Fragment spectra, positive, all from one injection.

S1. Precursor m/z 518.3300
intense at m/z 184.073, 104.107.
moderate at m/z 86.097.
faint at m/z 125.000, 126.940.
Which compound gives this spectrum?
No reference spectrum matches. No confident formula. By mass alone: 104.107 C5H14NO+, 86.097 C5H12N+. Commonly read as 104.107 (choline), though other structures fit. Elutes at 342 s.

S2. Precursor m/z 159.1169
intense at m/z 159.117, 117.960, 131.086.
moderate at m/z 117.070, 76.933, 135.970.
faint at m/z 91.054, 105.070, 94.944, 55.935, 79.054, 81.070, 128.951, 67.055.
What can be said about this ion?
Ion formula C12H15+; adduct and structure open. Elutes at 358 s.

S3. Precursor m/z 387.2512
intense at m/z 387.252 [precursor].
faint at m/z 347.153, 131.086 [C10H11+], 201.861, 105.070 [C8H9+], 81.070 [C6H9+], 227.104 [C13H16NaO2+], 91.054 [C7H7+].
Identity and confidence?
Tentative composition C22H36NaO4+. Elutes at 389 s.
Structure candidates for C22H36O4 [M+Na]+, most likely first: 11-Deoxy-16,16-dimethyl-PGE2, CCCCC(C)(C)C(O)C=CC1CCC(=O)C1CC=CCCCC(=O)O: 0.10; other: 0.90

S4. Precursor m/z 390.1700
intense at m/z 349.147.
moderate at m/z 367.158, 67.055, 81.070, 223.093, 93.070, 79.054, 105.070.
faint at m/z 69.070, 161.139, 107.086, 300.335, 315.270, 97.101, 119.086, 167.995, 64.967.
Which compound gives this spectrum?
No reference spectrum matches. No confident formula. By mass alone: 119.086 C9H11+, 107.086 C8H11+, 105.070 C8H9+, 97.101 C7H13+, 93.070 C7H9+, 81.070 C6H9+, 79.054 C6H7+, 69.070 C5H9+, 67.055 C5H7+. Elutes at 395 s.

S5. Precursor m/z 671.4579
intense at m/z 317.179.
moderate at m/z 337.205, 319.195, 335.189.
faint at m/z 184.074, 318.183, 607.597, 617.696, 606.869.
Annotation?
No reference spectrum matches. Tentative formulas, best first: C32H68N2O10P+ (score 0.08, explains 81%). Elutes at 449 s.

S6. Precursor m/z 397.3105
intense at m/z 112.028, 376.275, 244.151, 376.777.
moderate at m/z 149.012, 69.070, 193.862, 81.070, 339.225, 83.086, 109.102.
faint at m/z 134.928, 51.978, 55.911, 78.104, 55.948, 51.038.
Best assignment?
Ion formula C27H41O2+; adduct and structure open. This scan alone may not settle the call. Much of the strong signal is not assigned to this ion. Elutes at 467 s.

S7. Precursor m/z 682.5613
intense at m/z 264.268 [C18H34N+].
moderate at m/z 282.279 [C18H36NO+], 252.268 [C17H34N+].
faint at m/z 265.273.
What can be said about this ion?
Likely the lipid HexCer 34:1;O2 (C40H77NO8, [M+H-H2O]+). Elutes at 575 s.

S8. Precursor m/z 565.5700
intense at m/z 310.309 [C20H40NO+], 282.278 [C18H36NO+].
moderate at m/z 281.295 [C18H37N2+], 309.326 [C20H41N2+], 299.306 [C18H39N2O+], 327.338 [C20H43N2O+].
faint at m/z 504.222, 417.338, 68.968.
Identity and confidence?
[M+H]+ of C36H72N2O2; probably N-[2-(hexadecanoylamino)ethyl]octadecanamide, CCCCCCCCCCCCCCCCCC(=O)NCCNC(=O)CCCCCCCCCCCCCCC or a near isomer. Elutes at 669 s.
Structure candidates for C36H72N2O2 [M+H]+, most likely first: N-[2-(hexadecanoylamino)ethyl]octadecanamide, CCCCCCCCCCCCCCCCCC(=O)NCCNC(=O)CCCCCCCCCCCCCCC: 0.73; other: 0.27

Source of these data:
Organism: Mus musculus
MS platform: Q Exactive
Preparation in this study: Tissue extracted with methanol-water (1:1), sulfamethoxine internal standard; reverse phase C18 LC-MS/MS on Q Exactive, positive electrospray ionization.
Extract: methanol-water (1:1)
Material: uterus
Sex: female
Method: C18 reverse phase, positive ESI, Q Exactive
Study: ABX 3D Mouse Plates 17-21
